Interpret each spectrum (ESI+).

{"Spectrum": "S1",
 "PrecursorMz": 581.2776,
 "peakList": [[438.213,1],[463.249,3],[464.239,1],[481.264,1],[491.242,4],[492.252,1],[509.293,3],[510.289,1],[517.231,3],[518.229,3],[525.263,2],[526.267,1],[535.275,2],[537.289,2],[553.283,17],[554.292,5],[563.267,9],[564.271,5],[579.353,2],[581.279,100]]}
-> Ion C34H37N4O5+, likely [M+H]+ of C34H36N4O5; structure open. Observed at 536 s.
Fragment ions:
- 464.239 = C28H34NO5+ (loss of C6H3N3)
- 491.242 = C31H31N4O2+ (loss of C3H6O3)
- 509.293 = C32H37N4O2+ (loss of C2O3)
- 537.289 = C33H37N4O3+ (loss of CO2)
- 553.283 = C33H37N4O4+ (loss of CO)
- 563.267 = C34H35N4O4+ (loss of H2O)
- 581.279 = C34H37N4O5+ precursor
Structure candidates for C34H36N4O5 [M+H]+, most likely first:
- C=CC1=C(C)c2cc3nc(c4c5[nH]c(cc6[nH]c(cc1n2)C(C)C6CC)c(C)c5C(=O)OC4=O)C(CCC(=O)OC)C3C (0.04)
- CCC1=C(C=O)c2cc3[nH]c(c(C)c4nc(c5c6[nH]c(cc1n2)c(C)c6C(O)=C5)C(CCC(=O)O)C4C)c(C)c3C(C)O (0.04)
- C=Cc1c2[nH]c(c1C)C=C1NC(=C3CC(=O)OC(=O)c4c3[nH]c(c4C)C=c3[nH]c(c(C)c3CC)=C2)C(CCC(=O)O)C1C (0.04)
- other (0.88)

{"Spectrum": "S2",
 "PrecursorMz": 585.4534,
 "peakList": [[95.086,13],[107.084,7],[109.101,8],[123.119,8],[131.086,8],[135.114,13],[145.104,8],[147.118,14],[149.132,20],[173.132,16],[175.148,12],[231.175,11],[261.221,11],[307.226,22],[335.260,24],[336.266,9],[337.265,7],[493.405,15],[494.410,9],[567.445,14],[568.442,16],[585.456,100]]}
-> Ion formula probably C37H61O5+. Observed at 551 s.
Fragment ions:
- 95.086 = C7H11+
- 107.084 = C8H11+
- 109.101 = C8H13+
- 131.086 = C10H11+
- 147.118 = C11H15+
- 149.132 = C11H17+
- 173.132 = C13H17+
- 175.148 = C13H19+
- 231.175 = C16H23O+
- 261.221 = C18H29O+
- 307.226 = C19H31O3+
- 335.260 = C21H35O3+
- 493.405 = C34H53O2+ (loss of C3H8O3)
- 567.445 = C37H59O4+ (loss of H2O)
- 585.456 = C37H61O5+ precursor

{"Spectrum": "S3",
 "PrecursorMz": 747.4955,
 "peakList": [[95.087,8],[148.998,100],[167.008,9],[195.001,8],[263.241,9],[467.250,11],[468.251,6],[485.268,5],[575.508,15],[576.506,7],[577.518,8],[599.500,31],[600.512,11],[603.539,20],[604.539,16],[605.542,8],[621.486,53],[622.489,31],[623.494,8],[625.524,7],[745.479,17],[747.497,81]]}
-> Ion C41H73NaO8P+, likely [M+Na]+ of C41H73O8P; structure open. Likely class: Glycerophospholipids. Observed at 559 s.
Fragment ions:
- 148.998 = C2H7NaO4P+
- 167.008 = C2H9NaO5P+
- 467.250 = C23H41NaO6P+
- 485.268 = C25H42O7P+
- 747.497 = C41H73NaO8P+ precursor
Structure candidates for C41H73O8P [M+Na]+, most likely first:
- CCCCCC=CCC=CCCCCCCCC(=O)OCC(COP(=O)(O)OCC)OC(=O)CCCCCCCC=CCC=CCCCCC (0.30)
- CCCC=CCC=CCCCCCCCC(=O)OCC(COP(=O)(O)OCC)OC(=O)CCCCCCCCCC=CCC=CCCCCC (0.12)
- CCC=CCC=CCC=CCC=CCCC(=O)OC(COC(=O)CCCCCCCCCCCCCCCCCCC)COP(=O)(O)OCC (0.05)
- CCCCC=CCC=CCCCCCCCC(=O)OCC(COP(=O)(O)OCC)OC(=O)CCCCCCCC=CCC=CCCCCCC (0.04)
- other (0.49)

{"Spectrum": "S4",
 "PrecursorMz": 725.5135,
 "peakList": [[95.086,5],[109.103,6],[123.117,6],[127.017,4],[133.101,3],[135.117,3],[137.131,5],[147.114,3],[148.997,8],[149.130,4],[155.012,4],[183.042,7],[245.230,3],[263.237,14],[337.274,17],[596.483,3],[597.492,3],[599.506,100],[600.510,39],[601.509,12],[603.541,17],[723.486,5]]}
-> Ion C41H74O8P+, likely [M+H]+ of C41H73O8P; structure open. Observed at 562 s.
Fragment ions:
- 95.086 = C7H11+
- 123.117 = C9H15+
- 137.131 = C10H17+
- 263.237 = C18H31O+
- 337.274 = C21H37O3+
- 599.506 = C39H67O4+ (loss of C2H7O4P)
Structure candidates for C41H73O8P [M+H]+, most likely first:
- CCCCCC=CCC=CCCCCCCCC(=O)OCC(COP(=O)(O)OCC)OC(=O)CCCCCCCC=CCC=CCCCCC (0.30)
- CCC=CCC=CCC=CCCCCCCCCCC(=O)OC(COC(=O)CCCCCCCC=CCCCCCC)COP(=O)(O)OCC (0.09)
- other (0.61)

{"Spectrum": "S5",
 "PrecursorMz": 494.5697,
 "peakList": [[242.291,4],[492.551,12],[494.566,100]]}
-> Composition C34H72N+; not identified further. Observed at 565 s.

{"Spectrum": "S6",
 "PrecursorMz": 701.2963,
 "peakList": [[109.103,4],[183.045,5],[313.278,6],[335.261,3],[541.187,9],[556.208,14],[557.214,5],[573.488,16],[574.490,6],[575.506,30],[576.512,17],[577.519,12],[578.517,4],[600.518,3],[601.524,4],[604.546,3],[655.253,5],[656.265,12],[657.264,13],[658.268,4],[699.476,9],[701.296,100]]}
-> Ion formula probably C39H42N4NaO7+. Another ion of the same compound would help confirm this. Observed at 567 s.

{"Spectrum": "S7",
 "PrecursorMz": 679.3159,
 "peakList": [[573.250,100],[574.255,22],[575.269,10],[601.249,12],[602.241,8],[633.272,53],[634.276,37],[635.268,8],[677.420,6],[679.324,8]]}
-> Ion formula probably C39H43N4O7+. This scan alone may not settle the call. Observed at 568 s.
Fragment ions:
- 573.250 = C35H33N4O4+ (loss of C4H10O3)
- 601.249 = C36H33N4O5+ (loss of C3H10O2)
- 633.272 = C37H37N4O6+ (loss of C2H6O)

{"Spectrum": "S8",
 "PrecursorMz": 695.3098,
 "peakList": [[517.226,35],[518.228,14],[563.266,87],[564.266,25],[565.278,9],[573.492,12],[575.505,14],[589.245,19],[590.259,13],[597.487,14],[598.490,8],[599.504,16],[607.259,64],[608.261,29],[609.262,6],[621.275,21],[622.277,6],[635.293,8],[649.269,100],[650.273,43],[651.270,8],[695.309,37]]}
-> Precursor loses C2H6O to 649.269, C5H8O4 to 563.266. Formula: undetermined. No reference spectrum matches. Observed at 572 s.

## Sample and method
Source given for the study: food metagenome
Mass spectrometer: maXis
Study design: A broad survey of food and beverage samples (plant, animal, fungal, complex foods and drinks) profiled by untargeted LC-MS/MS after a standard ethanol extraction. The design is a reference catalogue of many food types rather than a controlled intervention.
Setting: solid material, frozen
Extract: ethanol-water (19:1)
Method: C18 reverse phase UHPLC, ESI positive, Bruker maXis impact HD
Material: Cilantro_raw
Food category: food_source_plant
Title: GFOP - Food - Beverage - Data set 1
